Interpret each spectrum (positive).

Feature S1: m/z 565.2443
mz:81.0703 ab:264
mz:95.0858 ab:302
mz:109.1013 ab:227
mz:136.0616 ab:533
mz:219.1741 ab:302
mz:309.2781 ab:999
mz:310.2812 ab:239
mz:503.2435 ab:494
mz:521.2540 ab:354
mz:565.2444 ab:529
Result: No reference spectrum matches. No formula scored well. Losses from the precursor: CO2 to 521.2540. Low-mass fragments fit 136.0616 C5H6N5+, 109.1013 C8H13+, 95.0858 C7H11+, 81.0703 C6H9+. Possible markers: 136.0616 (protonated adenine). It comes off at 3544 s.

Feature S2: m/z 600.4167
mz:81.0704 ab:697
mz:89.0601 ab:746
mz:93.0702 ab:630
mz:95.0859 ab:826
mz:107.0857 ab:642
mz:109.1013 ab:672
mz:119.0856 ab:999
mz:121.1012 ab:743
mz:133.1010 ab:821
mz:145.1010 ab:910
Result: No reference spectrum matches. No formula scored well. Low-mass fragments fit 145.1010 C11H13+, 133.1010 C10H13+, 121.1012 C9H13+, 119.0856 C9H11+, 109.1013 C8H13+, 107.0857 C8H11+, 95.0859 C7H11+, 93.0702 C7H9+, 89.0601 C4H9O2+, 81.0704 C6H9+. Possible markers: 89.0601 (polyethylene glycol unit). It comes off at 3545 s.

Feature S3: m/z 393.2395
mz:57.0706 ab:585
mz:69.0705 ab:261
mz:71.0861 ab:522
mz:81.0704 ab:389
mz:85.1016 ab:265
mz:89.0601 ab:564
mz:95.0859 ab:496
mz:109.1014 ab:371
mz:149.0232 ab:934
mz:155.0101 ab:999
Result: Ion formula probably C19H38O6P+. The call may need more than this one scan. It comes off at 3538 s.
Chance of each structure for C19H37O6P [M+H]+: CPA(16:0/0:0), CCCCCCCCCCCCCCCC(=O)OCC1COP(=O)(O)O1, p=0.29; not listed, p=0.71
Peak formulas, by exact mass: 155.0101: C3H8O5P+; 149.0232: C8H5O3+; 109.1014: C8H13+; 95.0859: C7H11+; 89.0601: C4H9O2+; 85.1016: C6H13+; 81.0704: C6H9+; 71.0861: C5H11+; 69.0705: C5H9+; 57.0706: C4H9+

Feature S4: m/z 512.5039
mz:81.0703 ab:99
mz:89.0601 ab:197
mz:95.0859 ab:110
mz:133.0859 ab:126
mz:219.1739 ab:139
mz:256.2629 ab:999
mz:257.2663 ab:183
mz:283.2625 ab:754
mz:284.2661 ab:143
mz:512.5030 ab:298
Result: Composition C32H66NO3+; not identified further. A better scan would help confirm this. It comes off at 3536 s.
Peak formulas, by exact mass: 512.5030: C32H66NO3+ (precursor); 283.2625: C18H35O2+; 256.2629: C16H34NO+; 219.1739: C15H23O+; 95.0859: C7H11+; 81.0703: C6H9+

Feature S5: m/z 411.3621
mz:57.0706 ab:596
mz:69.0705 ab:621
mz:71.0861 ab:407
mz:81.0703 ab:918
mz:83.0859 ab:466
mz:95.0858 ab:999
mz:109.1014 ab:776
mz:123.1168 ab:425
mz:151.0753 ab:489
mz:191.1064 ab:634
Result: Ion formula probably C29H47O+. It comes off at 3547 s.
Peak formulas, by exact mass: 123.1168: C9H15+; 109.1014: C8H13+; 95.0858: C7H11+; 83.0859: C6H11+; 81.0703: C6H9+; 71.0861: C5H11+; 69.0705: C5H9+; 57.0706: C4H9+

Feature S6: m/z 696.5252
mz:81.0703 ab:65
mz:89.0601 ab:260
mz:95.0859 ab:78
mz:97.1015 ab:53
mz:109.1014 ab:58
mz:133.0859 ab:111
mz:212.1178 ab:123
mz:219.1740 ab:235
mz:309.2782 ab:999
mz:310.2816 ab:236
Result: Tentatively CCCCCCCCC=CCCCCCCCC(=O)OCCOCCOCCOCCOCCOCCOCCOCCOCCO or a related isomer (C36H70O11, [M+NH4]+). Likely class: Fatty Acyls. It comes off at 3539 s.
Chance of each structure for C36H70O11 [M+NH4]+: CCCCCCCCC=CCCCCCCCC(=O)OCCOCCOCCOCCOCCOCCOCCOCCOCCO, p=0.37; not listed, p=0.63
Peak formulas, by exact mass: 309.2782: C20H37O2+; 219.1740: C15H23O+; 133.0859: C6H13O3+; 109.1014: C8H13+; 97.1015: C7H13+; 95.0859: C7H11+; 89.0601: C4H9O2+; 81.0703: C6H9+

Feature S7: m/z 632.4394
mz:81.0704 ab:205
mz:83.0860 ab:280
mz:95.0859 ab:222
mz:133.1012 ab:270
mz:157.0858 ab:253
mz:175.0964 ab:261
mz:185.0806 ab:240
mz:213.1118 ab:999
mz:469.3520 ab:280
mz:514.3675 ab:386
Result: Ion formula probably C33H62NO10+. It comes off at 3545 s.
Peak formulas, by exact mass: 469.3520: C27H49O6+; 213.1118: C11H17O4+; 185.0806: C9H13O4+; 175.0964: C8H15O4+; 157.0858: C8H13O3+; 133.1012: C10H13+; 95.0859: C7H11+; 83.0860: C6H11+; 81.0704: C6H9+

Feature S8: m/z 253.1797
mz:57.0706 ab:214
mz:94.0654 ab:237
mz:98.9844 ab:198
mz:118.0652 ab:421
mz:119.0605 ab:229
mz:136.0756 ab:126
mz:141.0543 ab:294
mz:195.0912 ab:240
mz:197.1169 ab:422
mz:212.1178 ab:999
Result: C15H25O3+; most likely C15H24O3 as [M+H]+. No structure assigned. Some main peaks are unassigned, so the spectrum may be mixed. It comes off at 3542 s.

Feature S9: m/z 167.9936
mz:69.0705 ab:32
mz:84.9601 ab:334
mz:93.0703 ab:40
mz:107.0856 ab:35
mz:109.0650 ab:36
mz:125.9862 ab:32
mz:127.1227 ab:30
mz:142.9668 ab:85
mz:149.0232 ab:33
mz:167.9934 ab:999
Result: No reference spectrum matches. No formula scored well. It comes off at 3548 s.

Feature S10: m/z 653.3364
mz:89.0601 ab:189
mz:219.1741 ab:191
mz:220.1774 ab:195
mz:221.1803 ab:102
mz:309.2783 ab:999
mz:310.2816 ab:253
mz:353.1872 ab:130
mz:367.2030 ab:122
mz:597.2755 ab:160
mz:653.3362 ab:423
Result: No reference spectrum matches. No formula scored well. Losses from the precursor: C4H8 to 597.2755. Low-mass fragments fit 89.0601 C4H9O2+. Possible markers: 89.0601 (polyethylene glycol unit). It comes off at 3551 s.

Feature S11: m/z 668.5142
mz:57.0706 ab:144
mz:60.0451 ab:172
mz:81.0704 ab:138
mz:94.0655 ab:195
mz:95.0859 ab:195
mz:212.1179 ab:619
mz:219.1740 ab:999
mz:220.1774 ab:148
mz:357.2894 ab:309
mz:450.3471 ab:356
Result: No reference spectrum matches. Ranked ion formulas (unconfirmed): C44H66N3O2+, score 0.10. Low-mass fragments fit 95.0859 C7H11+, 94.0655 C6H8N+, 81.0704 C6H9+. It comes off at 3545 s.

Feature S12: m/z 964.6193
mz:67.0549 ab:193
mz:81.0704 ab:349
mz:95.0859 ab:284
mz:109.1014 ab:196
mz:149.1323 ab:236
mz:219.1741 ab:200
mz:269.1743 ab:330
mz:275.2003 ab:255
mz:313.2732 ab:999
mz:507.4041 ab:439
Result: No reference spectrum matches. No formula scored well. Low-mass fragments fit 149.1323 C11H17+, 109.1014 C8H13+, 95.0859 C7H11+, 81.0704 C6H9+. It comes off at 3552 s.

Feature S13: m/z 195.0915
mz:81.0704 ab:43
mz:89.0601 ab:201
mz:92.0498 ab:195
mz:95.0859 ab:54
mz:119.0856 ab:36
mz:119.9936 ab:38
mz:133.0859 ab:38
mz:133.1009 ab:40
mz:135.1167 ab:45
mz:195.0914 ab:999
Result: Ion formula probably C13H11N2+. Possibly formed in the source. It comes off at 3540 s.

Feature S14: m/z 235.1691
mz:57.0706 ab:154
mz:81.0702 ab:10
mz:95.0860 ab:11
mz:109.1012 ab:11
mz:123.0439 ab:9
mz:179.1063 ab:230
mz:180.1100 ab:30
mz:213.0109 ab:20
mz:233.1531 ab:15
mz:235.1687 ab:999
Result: Tentatively 3,5-Ditert-butyl-4-hydroxybenzaldehyde, CC(C)(C)c1cc(C=O)cc(C(C)(C)C)c1O or a related isomer (C15H22O2, [M+H]+). It comes off at 3538 s.
Chance of each structure for C15H22O2 [M+H]+: 3,5-Ditert-butyl-4-hydroxybenzaldehyde, CC(C)(C)c1cc(C=O)cc(C(C)(C)C)c1O, p=0.43; 3,5-Di-tert-butylsalicylaldehyde, CC(C)(C)c1cc(C=O)c(O)c(C(C)(C)C)c1, p=0.06; not listed, p=0.51
Peak formulas, by exact mass: 235.1687: C15H23O2+ (precursor); 179.1063: C11H15O2+ loss of C4H8; 123.0439: C7H7O2+; 109.1012: C8H13+; 95.0860: C7H11+; 81.0702: C6H9+; 57.0706: C4H9+

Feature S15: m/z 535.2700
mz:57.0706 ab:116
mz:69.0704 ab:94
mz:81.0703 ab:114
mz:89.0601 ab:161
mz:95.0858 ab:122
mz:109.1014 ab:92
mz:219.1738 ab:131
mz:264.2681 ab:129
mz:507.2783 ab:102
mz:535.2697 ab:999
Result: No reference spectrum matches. No formula scored well. Low-mass fragments fit 109.1014 C8H13+, 95.0858 C7H11+, 89.0601 C4H9O2+, 81.0703 C6H9+, 69.0704 C5H9+. Possible markers: 89.0601 (polyethylene glycol unit). It comes off at 3538 s.

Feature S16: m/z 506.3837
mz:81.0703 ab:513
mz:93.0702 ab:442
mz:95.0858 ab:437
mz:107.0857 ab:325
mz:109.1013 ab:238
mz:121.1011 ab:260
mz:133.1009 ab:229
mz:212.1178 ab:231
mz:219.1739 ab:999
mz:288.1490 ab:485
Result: C30H52NO5+; most likely C30H48O5 as [M+NH4]+. No structure assigned. It comes off at 3537 s.
Peak formulas, by exact mass: 219.1739: C15H23O+; 133.1009: C10H13+; 121.1011: C9H13+; 109.1013: C8H13+; 107.0857: C8H11+; 95.0858: C7H11+; 93.0702: C7H9+; 81.0703: C6H9+

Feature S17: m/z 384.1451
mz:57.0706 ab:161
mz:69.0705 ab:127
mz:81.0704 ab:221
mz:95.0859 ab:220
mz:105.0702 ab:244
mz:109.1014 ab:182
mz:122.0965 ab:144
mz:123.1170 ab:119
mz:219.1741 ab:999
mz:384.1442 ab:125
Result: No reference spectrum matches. Ranked ion formulas (unconfirmed): C22H26NOS2+, score 0.18. Low-mass fragments fit 123.1170 C9H15+, 122.0965 C8H12N+, 109.1014 C8H13+, 105.0702 C8H9+, 95.0859 C7H11+, 81.0704 C6H9+. It comes off at 3548 s.

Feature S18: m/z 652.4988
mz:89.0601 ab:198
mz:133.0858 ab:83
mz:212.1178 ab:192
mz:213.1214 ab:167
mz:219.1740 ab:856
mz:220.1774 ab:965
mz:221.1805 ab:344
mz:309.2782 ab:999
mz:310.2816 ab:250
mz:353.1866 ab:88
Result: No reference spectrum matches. No formula scored well. Low-mass fragments fit 133.0858 C6H13O3+, 89.0601 C4H9O2+. Possible markers: 89.0601 (polyethylene glycol unit). It comes off at 3546 s.

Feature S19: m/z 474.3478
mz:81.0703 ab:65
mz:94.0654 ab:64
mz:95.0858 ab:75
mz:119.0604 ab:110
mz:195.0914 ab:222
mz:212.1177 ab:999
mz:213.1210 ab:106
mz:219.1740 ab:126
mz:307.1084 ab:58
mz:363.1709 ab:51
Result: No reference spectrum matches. No formula scored well. Low-mass fragments fit 119.0604 C7H7N2+, 95.0858 C7H11+, 94.0654 C6H8N+, 81.0703 C6H9+. It comes off at 3539 s.

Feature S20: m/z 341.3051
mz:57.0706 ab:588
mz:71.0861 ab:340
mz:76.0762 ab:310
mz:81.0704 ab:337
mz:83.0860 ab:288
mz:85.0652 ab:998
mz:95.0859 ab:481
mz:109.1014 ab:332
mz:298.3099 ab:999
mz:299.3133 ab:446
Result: C21H41O3+; most likely C21H40O3 as [M+H]+. No structure assigned. Likely class: Fatty Acyls. It comes off at 3541 s.
Peak formulas, by exact mass: 109.1014: C8H13+; 95.0859: C7H11+; 85.0652: C5H9O+; 83.0860: C6H11+; 81.0704: C6H9+; 71.0861: C5H11+; 57.0706: C4H9+

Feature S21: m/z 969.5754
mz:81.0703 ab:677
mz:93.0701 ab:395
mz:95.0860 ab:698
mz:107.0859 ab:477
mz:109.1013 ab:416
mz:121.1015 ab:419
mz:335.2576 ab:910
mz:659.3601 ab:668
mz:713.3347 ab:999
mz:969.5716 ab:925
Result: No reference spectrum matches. No formula scored well. Low-mass fragments fit 121.1015 C9H13+, 109.1013 C8H13+, 107.0859 C8H11+, 95.0860 C7H11+, 93.0701 C7H9+, 81.0703 C6H9+. It comes off at 3555 s.

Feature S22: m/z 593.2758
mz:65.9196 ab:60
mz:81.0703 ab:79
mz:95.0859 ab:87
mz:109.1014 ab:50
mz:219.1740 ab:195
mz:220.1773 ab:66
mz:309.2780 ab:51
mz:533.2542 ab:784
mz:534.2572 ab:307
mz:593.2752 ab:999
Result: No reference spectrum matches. No formula scored well. Low-mass fragments fit 109.1014 C8H13+, 95.0859 C7H11+, 81.0703 C6H9+. It comes off at 3544 s.

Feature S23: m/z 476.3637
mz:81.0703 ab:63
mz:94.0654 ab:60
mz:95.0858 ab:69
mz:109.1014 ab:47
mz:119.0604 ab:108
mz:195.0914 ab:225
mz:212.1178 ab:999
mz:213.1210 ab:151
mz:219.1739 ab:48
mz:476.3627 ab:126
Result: Ion formula probably C31H46N3O+. It comes off at 3537 s.
Peak formulas, by exact mass: 476.3627: C31H46N3O+ (precursor); 219.1739: C15H23O+; 212.1178: C13H14N3+; 195.0914: C13H11N2+; 119.0604: C7H7N2+; 109.1014: C8H13+; 95.0858: C7H11+; 94.0654: C6H8N+; 81.0703: C6H9+

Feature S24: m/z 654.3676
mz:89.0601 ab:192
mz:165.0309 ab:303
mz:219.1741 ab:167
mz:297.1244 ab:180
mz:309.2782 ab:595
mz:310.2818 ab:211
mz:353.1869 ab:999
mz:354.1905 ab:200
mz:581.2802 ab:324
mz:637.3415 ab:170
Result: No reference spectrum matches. No formula scored well. Losses from the precursor: NH3 to 637.3415. Low-mass fragments fit 89.0601 C4H9O2+. Possible markers: 89.0601 (polyethylene glycol unit). It comes off at 3537 s.

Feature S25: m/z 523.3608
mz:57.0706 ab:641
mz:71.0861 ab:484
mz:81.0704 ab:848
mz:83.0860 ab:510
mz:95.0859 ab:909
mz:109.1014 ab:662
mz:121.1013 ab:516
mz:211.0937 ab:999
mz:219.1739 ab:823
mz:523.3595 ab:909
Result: Ion formula probably C28H52NaO7+. The call may need more than this one scan. It comes off at 3551 s.
Peak formulas, by exact mass: 523.3595: C28H52NaO7+ (precursor); 219.1739: C15H23O+; 211.0937: C9H16NaO4+; 121.1013: C9H13+; 109.1014: C8H13+; 95.0859: C7H11+; 83.0860: C6H11+; 81.0704: C6H9+; 71.0861: C5H11+; 57.0706: C4H9+

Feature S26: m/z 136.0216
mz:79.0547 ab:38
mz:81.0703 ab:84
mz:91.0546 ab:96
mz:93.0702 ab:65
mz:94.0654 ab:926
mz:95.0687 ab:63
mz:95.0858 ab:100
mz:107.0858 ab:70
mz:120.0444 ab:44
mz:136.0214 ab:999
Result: Ion formula probably C7H6NS+. The call may need more than this one scan. It comes off at 3539 s.

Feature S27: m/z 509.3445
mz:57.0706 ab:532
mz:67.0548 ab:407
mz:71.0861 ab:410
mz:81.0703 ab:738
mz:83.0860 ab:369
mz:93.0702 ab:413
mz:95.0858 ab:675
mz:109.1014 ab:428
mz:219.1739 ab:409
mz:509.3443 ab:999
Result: Ion formula probably C27H50NaO7+. It comes off at 3545 s.
Peak formulas, by exact mass: 509.3443: C27H50NaO7+ (precursor); 219.1739: C15H23O+; 109.1014: C8H13+; 95.0858: C7H11+; 93.0702: C7H9+; 83.0860: C6H11+; 81.0703: C6H9+; 71.0861: C5H11+; 67.0548: C5H7+; 57.0706: C4H9+

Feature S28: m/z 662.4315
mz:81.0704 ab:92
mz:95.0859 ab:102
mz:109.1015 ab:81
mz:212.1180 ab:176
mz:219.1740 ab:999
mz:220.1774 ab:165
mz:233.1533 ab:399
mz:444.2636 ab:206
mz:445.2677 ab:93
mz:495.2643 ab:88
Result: Ion formula probably C30H64NO14+. The call may need more than this one scan. It comes off at 3548 s.
Chance of each structure for C30H60O14 [M+NH4]+: C=CCOCCOCCOCCOCCOCCOCCOCCOCCOCCOCCOCCOCCOCCOC, p=0.11; not listed, p=0.89
Peak formulas, by exact mass: 233.1533: C15H21O2+; 219.1740: C15H23O+; 109.1015: C8H13+; 95.0859: C7H11+; 81.0704: C6H9+

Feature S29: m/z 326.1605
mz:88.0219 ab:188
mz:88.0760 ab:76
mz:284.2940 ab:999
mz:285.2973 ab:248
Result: C17H28NOS2+; most likely C17H27NOS2 as [M+H]+. No structure assigned. Some main peaks are unassigned, so the spectrum may be mixed. It comes off at 3539 s.

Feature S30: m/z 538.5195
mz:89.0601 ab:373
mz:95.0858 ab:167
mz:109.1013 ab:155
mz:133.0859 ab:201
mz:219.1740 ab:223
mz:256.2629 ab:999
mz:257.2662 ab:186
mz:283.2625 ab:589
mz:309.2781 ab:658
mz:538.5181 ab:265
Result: Ion formula probably C34H68NO3+. It comes off at 3544 s.
Peak formulas, by exact mass: 538.5181: C34H68NO3+ (precursor); 283.2625: C18H35O2+; 256.2629: C16H34NO+; 219.1740: C15H23O+; 109.1013: C8H13+; 95.0858: C7H11+

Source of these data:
Organism: Nelumbo nucifera
MS platform: Q Exactive
Study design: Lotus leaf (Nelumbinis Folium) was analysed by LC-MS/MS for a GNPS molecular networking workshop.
Method: Q Exactive
Material: leaf
Title: Workshop molecular network
